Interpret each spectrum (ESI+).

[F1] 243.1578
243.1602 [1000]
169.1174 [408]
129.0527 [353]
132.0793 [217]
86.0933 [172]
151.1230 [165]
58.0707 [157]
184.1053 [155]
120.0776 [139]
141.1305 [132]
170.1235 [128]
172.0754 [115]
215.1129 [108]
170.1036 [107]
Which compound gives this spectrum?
Tentative composition C13H23O4+. This scan alone may not settle the call. Retention 1.6 min.

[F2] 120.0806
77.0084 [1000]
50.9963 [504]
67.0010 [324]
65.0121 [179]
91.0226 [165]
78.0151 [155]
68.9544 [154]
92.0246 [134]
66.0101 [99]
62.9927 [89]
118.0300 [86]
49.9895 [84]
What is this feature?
Tentative composition C8H10N+. This scan alone may not settle the call. Some main peaks are unassigned, so the spectrum may be mixed. Retention 1.3 min.

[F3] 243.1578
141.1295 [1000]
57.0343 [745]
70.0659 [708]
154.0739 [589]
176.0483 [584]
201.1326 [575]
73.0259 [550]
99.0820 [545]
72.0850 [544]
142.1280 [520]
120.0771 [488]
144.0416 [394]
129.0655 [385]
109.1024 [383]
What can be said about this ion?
By mass alone: 109.1024 C8H13+, 70.0659 C4H8N+, 57.0343 C3H5O+. Commonly read as 70.0659 (proline immonium), though other structures fit. Retention 1.6 min.

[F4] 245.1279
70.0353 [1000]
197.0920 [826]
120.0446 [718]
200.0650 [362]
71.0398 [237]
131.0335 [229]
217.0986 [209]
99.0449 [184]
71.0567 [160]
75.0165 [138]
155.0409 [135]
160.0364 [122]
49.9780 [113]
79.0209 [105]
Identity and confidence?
Tentative composition C14H17N2O2+. This scan alone may not settle the call. Retention 1.3 min.

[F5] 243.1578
81.0679 [1000]
123.1151 [677] C9H15+
57.0332 [326] C3H5O+
83.0846 [314] C6H11+
57.0714 [226]
71.0466 [143]
133.1011 [143] C10H13+
97.1004 [135] C7H13+
59.0488 [122] C3H7O+
67.0539 [120] C5H7+
111.0791 [106] C7H11O+
146.0567 [98]
151.1119 [85] C10H15O+ loss of C3H8O3
70.0663 [77]
Best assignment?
Tentative composition C13H23O4+. Retention 1.5 min.

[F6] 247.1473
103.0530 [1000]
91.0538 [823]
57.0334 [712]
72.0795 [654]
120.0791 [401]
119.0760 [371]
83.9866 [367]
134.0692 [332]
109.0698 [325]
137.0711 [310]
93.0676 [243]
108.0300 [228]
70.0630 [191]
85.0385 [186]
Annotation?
By mass alone: 85.0385 C3H5N2O+, 72.0795 C4H10N+, 57.0334 C3H5O+. Retention 1.4 min.

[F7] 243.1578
243.1592 [1000] C13H23O4+ (precursor)
123.1166 [786] C9H15+
169.1229 [557] C10H17O2+ loss of C3H6O2
83.0836 [238] C6H11+
133.0996 [185] C10H13+
81.0688 [134] C6H9+
151.1161 [115]
170.1270 [104]
57.0346 [100] C3H5O+
67.0522 [91]
84.0889 [65]
124.1181 [51]
121.0635 [47] C8H9O+
141.1273 [40] C9H17O+
Identity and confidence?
Tentative composition C13H23O4+. Retention 1.5 min.

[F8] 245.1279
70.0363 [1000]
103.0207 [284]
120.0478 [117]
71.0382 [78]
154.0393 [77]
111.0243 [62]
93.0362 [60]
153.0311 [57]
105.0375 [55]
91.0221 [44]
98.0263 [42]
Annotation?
Tentative composition C14H17N2O2+. This scan alone may not settle the call. Some main peaks are unassigned, so the spectrum may be mixed. Retention 1.3 min.

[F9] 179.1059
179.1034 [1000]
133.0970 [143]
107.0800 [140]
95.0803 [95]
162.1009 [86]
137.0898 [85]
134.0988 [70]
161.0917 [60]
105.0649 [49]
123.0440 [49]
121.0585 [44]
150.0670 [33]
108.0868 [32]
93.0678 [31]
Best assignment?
Losses from the precursor: C4H8 to 123.0440. Retention 1.4 min.

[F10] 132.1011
58.0647 [1000] C3H8N+ loss of C3H6O2
132.1028 [986] C6H14NO2+ (precursor)
73.0266 [741] C3H5O2+ loss of C3H9N
59.0722 [667]
91.0547 [325]
79.0544 [322] C6H7+ loss of 2 H2O + NH3
92.0589 [318]
77.0374 [299]
60.0812 [292] C3H10N+ loss of C3H4O2
105.0695 [198]
107.0859 [175]
119.0803 [160]
117.0661 [151]
80.0572 [151]
What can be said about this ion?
C6H14NO2+; most likely C6H13NO2 as [M+H]+. No structure assigned. Retention 1.6 min.

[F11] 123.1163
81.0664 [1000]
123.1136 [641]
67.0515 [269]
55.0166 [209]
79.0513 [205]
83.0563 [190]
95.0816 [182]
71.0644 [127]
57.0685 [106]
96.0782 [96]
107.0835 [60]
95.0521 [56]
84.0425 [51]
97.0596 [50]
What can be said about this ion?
By mass alone: 57.0685 C4H9+. Retention 1.5 min.

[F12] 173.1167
57.0320 [1000] C3H5O+
128.0596 [437]
51.0214 [372] C4H3+
55.0540 [336] C4H7+
54.0407 [335]
91.0534 [305] C7H7+ loss of C2H10O3
58.0649 [287]
53.0359 [268]
55.0177 [268] C3H3O+
118.0556 [183]
70.0339 [137]
116.0494 [124]
144.0786 [121]
58.0383 [117]
What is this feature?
Tentative composition C9H17O3+. Retention 1.4 min.

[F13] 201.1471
57.0704 [1000] C4H9+
57.0334 [263] C3H5O+
69.0697 [133] C5H9+
89.0591 [128]
71.0845 [125] C5H11+
157.0594 [90]
69.9485 [76]
107.0538 [69]
128.1158 [68]
159.1109 [67]
129.0688 [63]
98.9510 [63]
70.0634 [60]
71.0451 [50]
What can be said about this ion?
C11H21O3+; most likely C11H20O3 as [M+H]+. No structure assigned. Retention 1.7 min.

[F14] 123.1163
81.0698 [1000] C6H9+ loss of C3H6
79.0560 [555]
67.0529 [451] C5H7+ loss of C4H8
69.0710 [151] C5H9+ loss of C4H6
55.0548 [147] C4H7+ loss of C5H8
91.0523 [100]
123.1166 [81] C9H15+ (precursor)
65.0368 [70] C5H5+ loss of C4H10
52.9461 [68]
80.0610 [56]
82.0734 [55]
Identity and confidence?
Tentative composition C9H15+. This scan alone may not settle the call. Retention 1.5 min.

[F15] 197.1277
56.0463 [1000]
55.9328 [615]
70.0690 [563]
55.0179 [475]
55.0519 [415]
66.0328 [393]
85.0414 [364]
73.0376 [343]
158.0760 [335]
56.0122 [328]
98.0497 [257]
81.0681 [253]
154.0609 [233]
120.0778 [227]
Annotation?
Tentative composition C10H17N2O2+. This scan alone may not settle the call. Some main peaks are unassigned, so the spectrum may be mixed. Retention 1.3 min.

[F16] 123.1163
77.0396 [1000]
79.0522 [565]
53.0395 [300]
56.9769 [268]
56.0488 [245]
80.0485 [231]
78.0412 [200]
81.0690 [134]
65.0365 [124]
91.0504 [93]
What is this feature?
Tentative composition C9H15+. Some main peaks are unassigned, so the spectrum may be mixed. Retention 1.5 min.

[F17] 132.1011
58.0638 [1000] C3H8N+ loss of C3H6O2
65.0364 [133]
77.0382 [112]
79.0520 [112]
51.0226 [92] C4H3+ loss of C2H11NO2
59.0699 [75]
91.0527 [66]
55.0536 [61] C4H7+ loss of C2H7NO2
115.0553 [56]
73.0252 [56]
60.0798 [53] C3H10N+ loss of C3H4O2
57.0572 [47]
52.0307 [41]
92.0549 [41]
Which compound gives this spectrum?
The ion is C6H14NO2+. This scan alone may not settle the call. Retention 1.6 min.

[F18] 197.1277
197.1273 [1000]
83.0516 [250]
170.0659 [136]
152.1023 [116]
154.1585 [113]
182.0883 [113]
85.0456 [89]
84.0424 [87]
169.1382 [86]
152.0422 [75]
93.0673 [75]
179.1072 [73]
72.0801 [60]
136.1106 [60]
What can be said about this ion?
Tentative composition C10H17N2O2+. This scan alone may not settle the call. Retention 1.3 min.

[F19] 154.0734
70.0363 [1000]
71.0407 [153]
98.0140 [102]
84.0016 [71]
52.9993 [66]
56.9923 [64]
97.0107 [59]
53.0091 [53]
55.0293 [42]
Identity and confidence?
Tentative composition C5H8N5O+. This scan alone may not settle the call. Some main peaks are unassigned, so the spectrum may be mixed. Retention 1.3 min.

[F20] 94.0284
66.0335 [1000] C4H4N+ loss of CO
67.0552 [477]
94.0280 [471] C5H4NO+ (precursor)
78.0375 [237]
51.0215 [203] C4H3+ loss of HNCO
55.0536 [190]
67.0285 [167]
52.0181 [141] C3H2N+ loss of C2H2O
68.9420 [125]
55.0174 [120] C3H3O+ loss of C2HN
68.0542 [110]
77.0356 [96]
79.0321 [75]
68.9322 [66]
Annotation?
C5H4NO+; most likely C5H3NO as [M+H]+. No structure assigned. Retention 1.6 min.

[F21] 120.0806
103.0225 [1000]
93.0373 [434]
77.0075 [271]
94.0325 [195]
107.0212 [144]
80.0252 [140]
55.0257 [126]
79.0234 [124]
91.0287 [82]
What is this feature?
Tentative composition C8H10N+. Some main peaks are unassigned, so the spectrum may be mixed. Retention 1.3 min.

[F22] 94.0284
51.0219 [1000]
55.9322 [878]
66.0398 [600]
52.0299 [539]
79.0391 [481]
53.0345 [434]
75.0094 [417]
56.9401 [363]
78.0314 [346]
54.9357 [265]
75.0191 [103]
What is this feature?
Tentative composition C5H4NO+. Some main peaks are unassigned, so the spectrum may be mixed. Retention 1.6 min.

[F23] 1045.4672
1045.4639 [1000] C46H77O26+ (precursor)
494.0414 [268]
425.2210 [248] C33H29+
837.3274 [215]
594.6700 [191]
829.2818 [124] C30H53O26+
381.2496 [100] C18H37O8+
442.3375 [98]
555.9274 [93]
990.3355 [89]
684.2938 [86]
753.1768 [74]
1043.5009 [71]
1018.5314 [55]
Which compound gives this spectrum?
C46H77O26+; most likely C23H38O13 as [2M+H]+. No structure assigned. Class: Carboxylic acids and derivatives. This ion alone may not settle the call. Retention 1.7 min.

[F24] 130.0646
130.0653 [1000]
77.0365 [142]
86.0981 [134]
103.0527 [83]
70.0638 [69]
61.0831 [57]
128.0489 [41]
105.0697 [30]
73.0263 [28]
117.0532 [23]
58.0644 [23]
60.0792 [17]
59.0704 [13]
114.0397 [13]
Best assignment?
The ion is C9H8N+. Retention 1.3 min.

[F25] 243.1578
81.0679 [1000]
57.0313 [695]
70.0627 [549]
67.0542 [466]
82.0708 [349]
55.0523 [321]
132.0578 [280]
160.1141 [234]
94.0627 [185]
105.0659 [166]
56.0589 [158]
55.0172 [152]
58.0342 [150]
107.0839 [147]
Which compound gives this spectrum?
Tentative composition C13H23O4+. This scan alone may not settle the call. Some main peaks are unassigned, so the spectrum may be mixed. Retention 1.5 min.

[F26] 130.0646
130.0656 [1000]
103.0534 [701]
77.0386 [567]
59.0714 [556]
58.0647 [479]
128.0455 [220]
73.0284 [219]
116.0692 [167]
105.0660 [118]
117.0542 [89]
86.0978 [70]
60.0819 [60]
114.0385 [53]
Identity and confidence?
The ion is C9H8N+. This scan alone may not settle the call. Retention 1.3 min.

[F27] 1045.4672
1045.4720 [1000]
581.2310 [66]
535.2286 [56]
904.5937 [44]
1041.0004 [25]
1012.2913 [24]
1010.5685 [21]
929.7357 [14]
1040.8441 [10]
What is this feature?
The ion is C46H77O26+. This ion alone may not settle the call. Retention 1.6 min.

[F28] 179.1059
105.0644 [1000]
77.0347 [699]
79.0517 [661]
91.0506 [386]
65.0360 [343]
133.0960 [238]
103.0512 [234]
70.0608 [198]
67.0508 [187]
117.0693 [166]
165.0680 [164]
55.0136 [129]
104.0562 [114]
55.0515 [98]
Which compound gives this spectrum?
C11H15O2+; most likely C11H14O2 as [M+H]+. No structure assigned. Some main peaks are unassigned, so the spectrum may be mixed. Retention 1.4 min.

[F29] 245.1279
120.0803 [1000] C8H10N+
219.1476 [636]
245.1265 [576] C14H17N2O2+ (precursor)
99.0811 [395] C6H11O+
72.0794 [254] C4H10N+
121.0840 [189]
75.0454 [160] C3H7O2+
70.0651 [145] C4H8N+
57.0327 [131] C3H5O+
174.1243 [127]
202.1224 [119] C13H16NO+ loss of HNCO
71.0841 [117] C5H11+
100.0738 [105] C5H10NO+
217.1341 [105] C13H17N2O+ loss of CO
Identity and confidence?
C14H17N2O2+; most likely C14H16N2O2 as [M+H]+. No structure assigned. Retention 1.3 min.

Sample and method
Species: Antarctic bacteria
Acquired on: Agilent QTOF
Study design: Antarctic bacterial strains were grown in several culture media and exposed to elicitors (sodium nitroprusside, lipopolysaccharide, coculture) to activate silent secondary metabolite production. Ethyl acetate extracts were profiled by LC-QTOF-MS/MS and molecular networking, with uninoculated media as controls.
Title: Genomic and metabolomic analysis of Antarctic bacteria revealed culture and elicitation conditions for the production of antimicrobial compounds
